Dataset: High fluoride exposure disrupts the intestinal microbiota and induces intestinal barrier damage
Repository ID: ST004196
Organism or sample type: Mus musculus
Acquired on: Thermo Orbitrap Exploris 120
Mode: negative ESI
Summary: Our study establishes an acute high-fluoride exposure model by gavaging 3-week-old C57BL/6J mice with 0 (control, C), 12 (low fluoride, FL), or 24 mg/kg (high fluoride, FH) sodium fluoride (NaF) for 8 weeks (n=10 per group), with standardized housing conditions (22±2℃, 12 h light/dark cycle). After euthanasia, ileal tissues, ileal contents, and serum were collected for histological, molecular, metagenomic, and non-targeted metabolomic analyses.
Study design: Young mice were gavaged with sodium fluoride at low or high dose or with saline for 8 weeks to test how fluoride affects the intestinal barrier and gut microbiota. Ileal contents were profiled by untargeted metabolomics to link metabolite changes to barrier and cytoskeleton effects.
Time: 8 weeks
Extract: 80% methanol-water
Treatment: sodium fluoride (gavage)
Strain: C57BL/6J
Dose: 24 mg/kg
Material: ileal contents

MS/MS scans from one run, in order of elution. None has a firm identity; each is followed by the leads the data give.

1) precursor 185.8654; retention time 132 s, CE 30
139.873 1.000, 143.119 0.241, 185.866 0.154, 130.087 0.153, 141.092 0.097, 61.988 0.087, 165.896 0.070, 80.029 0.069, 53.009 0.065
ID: Reads as inorganic or metal-containing ion. This scan alone may not settle the call. Estimated probability 0.78.

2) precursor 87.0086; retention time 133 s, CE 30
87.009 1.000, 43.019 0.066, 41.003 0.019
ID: Composition C3H3O3-; not identified further. Estimated probability 1.00.

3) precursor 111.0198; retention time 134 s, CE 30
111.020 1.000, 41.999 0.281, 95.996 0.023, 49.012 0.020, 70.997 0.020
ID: C4H3N2O2-; most likely C4H4N2O2 as [M-H]-. No structure assigned. Estimated probability 0.73.
Candidates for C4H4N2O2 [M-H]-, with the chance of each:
Uracil, O=c1cc[nH]c(=O)[nH]1 37%
none of these 63%

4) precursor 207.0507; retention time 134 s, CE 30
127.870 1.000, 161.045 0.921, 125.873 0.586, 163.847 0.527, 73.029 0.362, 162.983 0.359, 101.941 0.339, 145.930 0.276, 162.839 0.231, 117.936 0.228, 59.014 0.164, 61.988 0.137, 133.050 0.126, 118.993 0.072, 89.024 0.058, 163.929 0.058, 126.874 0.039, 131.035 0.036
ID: Composition C7H11O7-; not identified further. Much of the strong signal is not assigned to this ion.

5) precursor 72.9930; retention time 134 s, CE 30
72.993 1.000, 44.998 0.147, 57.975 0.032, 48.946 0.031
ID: Composition C2HO3-; not identified further. Estimated probability 1.00.
Candidates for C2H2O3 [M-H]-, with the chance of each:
glyoxylate, O=CC(=O)O 21%
none of these 79%

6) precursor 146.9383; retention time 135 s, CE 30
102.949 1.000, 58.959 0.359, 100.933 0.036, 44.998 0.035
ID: Likely iron adduct ion: FeC2H3O4-. Estimated probability 0.97.

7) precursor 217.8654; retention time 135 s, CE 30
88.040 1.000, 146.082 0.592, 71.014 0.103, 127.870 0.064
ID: Reads as inorganic or metal-containing ion. This scan alone may not settle the call. Estimated probability 0.78. The spectrum may be mixed.

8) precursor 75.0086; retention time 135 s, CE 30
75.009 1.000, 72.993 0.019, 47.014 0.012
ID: Composition C2H3O3-; not identified further. May be an in-source fragment.

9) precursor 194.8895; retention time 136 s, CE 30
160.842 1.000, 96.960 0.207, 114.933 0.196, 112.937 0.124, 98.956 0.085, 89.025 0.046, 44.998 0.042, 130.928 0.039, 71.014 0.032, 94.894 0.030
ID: Reads as inorganic or metal-containing ion. Estimated probability 0.80.

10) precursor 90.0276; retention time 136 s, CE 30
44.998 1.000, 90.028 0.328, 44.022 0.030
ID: Composition C3H5O3-; not identified further. The selected precursor is its M+1 isotope peak. Estimated probability 0.98.

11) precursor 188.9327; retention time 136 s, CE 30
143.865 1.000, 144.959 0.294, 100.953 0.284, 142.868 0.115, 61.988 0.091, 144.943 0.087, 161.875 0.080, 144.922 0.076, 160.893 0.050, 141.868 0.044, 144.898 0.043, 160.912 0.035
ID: Reads as inorganic or metal-containing ion. Estimated probability 0.80. The spectrum may be mixed.

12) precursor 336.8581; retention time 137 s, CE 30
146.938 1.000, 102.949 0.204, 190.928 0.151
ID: Reads as inorganic or metal-containing ion. Estimated probability 0.80.

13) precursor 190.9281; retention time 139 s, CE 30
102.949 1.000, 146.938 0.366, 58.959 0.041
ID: Reads as inorganic or metal-containing ion. Estimated probability 0.80.

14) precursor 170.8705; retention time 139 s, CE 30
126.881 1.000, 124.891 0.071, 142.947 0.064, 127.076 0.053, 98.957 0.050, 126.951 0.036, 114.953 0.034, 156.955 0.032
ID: Reads as inorganic or metal-containing ion. Estimated probability 0.80.

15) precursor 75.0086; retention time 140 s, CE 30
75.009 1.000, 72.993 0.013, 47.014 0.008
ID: Composition C2H3O3-; not identified further. May be an in-source fragment.

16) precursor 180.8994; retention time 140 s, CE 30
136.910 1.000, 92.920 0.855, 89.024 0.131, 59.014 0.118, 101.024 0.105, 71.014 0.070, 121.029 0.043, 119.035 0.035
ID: Reads as inorganic or metal-containing ion. Estimated probability 0.80.

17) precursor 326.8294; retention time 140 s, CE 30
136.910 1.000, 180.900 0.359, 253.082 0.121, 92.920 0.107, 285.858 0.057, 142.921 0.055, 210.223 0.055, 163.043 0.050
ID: Reads as inorganic or metal-containing ion. Estimated probability 0.80.

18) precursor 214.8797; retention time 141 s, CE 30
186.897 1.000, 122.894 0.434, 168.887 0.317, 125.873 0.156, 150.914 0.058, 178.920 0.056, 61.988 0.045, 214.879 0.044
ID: Reads as inorganic or metal-containing ion. Estimated probability 0.80.

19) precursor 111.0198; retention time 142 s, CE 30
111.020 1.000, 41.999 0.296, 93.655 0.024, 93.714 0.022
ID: C4H3N2O2-; most likely C4H4N2O2 as [M-H]-. No structure assigned. This scan alone may not settle the call. Estimated probability 0.73.

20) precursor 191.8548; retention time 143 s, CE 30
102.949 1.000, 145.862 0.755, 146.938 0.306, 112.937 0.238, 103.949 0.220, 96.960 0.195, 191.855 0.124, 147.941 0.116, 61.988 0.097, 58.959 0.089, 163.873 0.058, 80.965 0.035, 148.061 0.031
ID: Reads as inorganic or metal-containing ion. Estimated probability 0.80.

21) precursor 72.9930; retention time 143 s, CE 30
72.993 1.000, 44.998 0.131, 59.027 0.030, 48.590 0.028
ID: Composition C2HO3-; not identified further. Estimated probability 1.00.
Candidates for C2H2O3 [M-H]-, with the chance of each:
glyoxylate, O=CC(=O)O 20%
none of these 80%

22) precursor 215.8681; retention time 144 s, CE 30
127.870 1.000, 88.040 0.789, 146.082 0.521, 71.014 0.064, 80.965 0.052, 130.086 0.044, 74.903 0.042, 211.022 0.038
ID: Reads as inorganic or metal-containing ion. Estimated probability 0.80.

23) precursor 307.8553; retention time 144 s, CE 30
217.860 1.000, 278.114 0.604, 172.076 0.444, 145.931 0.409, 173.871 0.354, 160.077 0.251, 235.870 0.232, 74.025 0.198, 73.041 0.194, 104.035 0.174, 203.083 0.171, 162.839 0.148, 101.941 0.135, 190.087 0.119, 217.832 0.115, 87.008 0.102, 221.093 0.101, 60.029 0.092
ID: Likely iron adduct ion: Fe2C4H4O9-. Estimated probability 0.58. The spectrum may be mixed.

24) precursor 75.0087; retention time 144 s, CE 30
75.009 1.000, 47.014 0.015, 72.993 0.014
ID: Composition C2H3O3-; not identified further. May be an in-source fragment. Estimated probability 0.98.

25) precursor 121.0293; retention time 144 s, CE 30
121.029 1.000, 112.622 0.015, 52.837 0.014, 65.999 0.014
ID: Composition C7H5O2-; not identified further. This scan alone may not settle the call.
